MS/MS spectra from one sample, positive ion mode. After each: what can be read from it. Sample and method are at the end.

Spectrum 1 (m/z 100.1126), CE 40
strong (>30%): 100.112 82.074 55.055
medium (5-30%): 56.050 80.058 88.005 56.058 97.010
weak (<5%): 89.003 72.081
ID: Ion formula C6H14N+; adduct and structure open. This scan alone may not settle the call. The spectrum may be mixed. It comes off at 13.1 min.

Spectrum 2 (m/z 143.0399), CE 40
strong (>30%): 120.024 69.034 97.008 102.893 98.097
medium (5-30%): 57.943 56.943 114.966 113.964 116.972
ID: By mass alone: 69.034 C4H5O+. No confident formula. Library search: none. It comes off at 13.1 min.

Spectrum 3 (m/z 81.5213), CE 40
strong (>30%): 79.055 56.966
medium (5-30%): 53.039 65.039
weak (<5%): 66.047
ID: No confident formula. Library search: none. The spectrum may be mixed. It comes off at 13.1 min.

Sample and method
Species: Mus musculus
Instrument: ABI Sciex 5600 TripleTOF
Material: Feces
Treatment: ovariectomy plus saline injection
Run details: sample source: feces
Title: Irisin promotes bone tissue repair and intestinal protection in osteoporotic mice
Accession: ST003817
